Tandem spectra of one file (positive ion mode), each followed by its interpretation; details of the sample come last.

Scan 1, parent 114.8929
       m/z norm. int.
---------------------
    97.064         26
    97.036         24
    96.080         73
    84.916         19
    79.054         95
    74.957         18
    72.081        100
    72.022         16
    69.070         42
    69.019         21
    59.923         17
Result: No confident formula. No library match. RT 0.3 min.

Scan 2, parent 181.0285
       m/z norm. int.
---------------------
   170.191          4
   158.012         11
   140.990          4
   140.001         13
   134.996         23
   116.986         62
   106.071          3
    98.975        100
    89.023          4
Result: Probably not a sample metabolite as such: calcium adduct ion, CaC6H9N2O2+. (p = 0.89). RT 0.5 min.

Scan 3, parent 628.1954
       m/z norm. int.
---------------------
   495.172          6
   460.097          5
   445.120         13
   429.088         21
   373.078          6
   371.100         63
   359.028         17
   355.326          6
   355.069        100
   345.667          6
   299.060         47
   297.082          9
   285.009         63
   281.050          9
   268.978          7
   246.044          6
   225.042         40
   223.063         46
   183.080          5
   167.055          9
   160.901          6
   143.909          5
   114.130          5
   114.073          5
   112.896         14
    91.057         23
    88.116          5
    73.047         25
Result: Reads as siloxane background ion. (p = 0.95). RT 0.5 min.

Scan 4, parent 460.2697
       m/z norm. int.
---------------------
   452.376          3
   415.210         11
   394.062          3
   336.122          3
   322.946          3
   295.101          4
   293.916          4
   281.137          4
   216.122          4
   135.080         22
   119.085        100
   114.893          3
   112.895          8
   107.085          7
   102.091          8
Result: Tentative composition C26H38NO6+. A better scan would help confirm this. (p = 0.87). RT 0.6 min.
Assigned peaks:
  102.091 = C5H12NO+
  107.085 = C8H11+
  119.085 = C9H11+
  135.080 = C9H11O+
  216.122 = C10H18NO4+
  415.210 = C24H31O6+ (loss of C2H7N)

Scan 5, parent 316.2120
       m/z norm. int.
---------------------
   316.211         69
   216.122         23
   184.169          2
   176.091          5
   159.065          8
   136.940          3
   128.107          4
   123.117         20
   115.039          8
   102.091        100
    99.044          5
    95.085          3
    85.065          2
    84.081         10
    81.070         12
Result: [M+H]+ of C16H29NO5; best candidate, uncertain: COC(=O)CCC(=O)OCCN1C(C)(C)CC(O)CC1(C)C. Class: Fatty Acyls. (p = 0.61). RT 0.6 min.
Assigned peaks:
  81.070 = C6H9+
  84.081 = C5H10N+
  99.044 = C5H7O2+
  102.091 = C5H12NO+
  115.039 = C5H7O3+
  123.117 = C9H15+ (loss of C7H15NO5)
  128.107 = C7H14NO+ (loss of C9H16O4)
  159.065 = C7H11O4+ (loss of C9H19NO)
  176.091 = C7H14NO4+ (loss of C9H16O)
  216.122 = C10H18NO4+ (loss of C6H12O)
  316.211 = precursor
Ranked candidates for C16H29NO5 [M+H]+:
  COC(=O)CCC(=O)OCCN1C(C)(C)CC(O)CC1(C)C 0.61
  C=C(CC(=O)OC)OOCCN1C(C)(C)CC(O)CC1(C)C 0.07
  COC(=O)CCC(=O)OCCN1C(C)(C)CCC(O)C1(C)C 0.05
  not listed 0.27

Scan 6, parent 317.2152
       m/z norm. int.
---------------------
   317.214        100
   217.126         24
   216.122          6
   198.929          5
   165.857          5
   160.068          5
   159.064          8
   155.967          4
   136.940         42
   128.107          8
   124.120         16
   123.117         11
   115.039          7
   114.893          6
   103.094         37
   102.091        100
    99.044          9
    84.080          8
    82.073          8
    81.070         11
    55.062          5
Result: [M+H]+ of C16H29NO5; best candidate, uncertain: COC(=O)CCC(=O)OCCN1C(C)(C)CC(O)CC1(C)C. What was isolated is the M+1 isotope of that ion. (p = 0.55). RT 0.6 min.

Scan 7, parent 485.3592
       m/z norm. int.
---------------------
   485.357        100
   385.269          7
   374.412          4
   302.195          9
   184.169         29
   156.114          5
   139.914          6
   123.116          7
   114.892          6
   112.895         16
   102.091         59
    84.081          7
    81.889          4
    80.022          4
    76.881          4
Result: [M+H]+ of C26H48N2O6; best candidate, uncertain: CC1(C)CC(OC(=O)CCC(=O)OC2CC(C)(C)N(CCO)C(C)(C)C2)CC(C)(C)N1CCO. (p = 0.67). RT 0.6 min.
Assigned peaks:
  84.081 = C5H10N+
  102.091 = C5H12NO+
  123.116 = C9H15+
  184.169 = C11H22NO+
  302.195 = C15H28NO5+ (loss of C11H21NO)
  385.269 = C20H37N2O5+ (loss of C6H12O)
  485.357 = precursor
Ranked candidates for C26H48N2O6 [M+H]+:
  CC1(C)CC(OC(=O)CCC(=O)OC2CC(C)(C)N(CCO)C(C)(C)C2)CC(C)(C)N1CCO 0.67
  CCON1C(C)(C)CC(OC(=O)CCC(=O)OC2CC(C)(C)N(OCC)C(C)(C)C2)CC1(C)C 0.04
  not listed 0.29

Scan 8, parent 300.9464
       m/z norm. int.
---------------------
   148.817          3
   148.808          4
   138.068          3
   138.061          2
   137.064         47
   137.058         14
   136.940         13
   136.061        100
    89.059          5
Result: Probably not a sample metabolite as such: salt cluster ion, C6H9O6Na2K2+. A better scan would help confirm this. (p = 0.95). RT 0.6 min.

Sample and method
Instrument: Thermo Fusion
Material: metabolite standards
Method: positive ion mode
Run type: standard
Data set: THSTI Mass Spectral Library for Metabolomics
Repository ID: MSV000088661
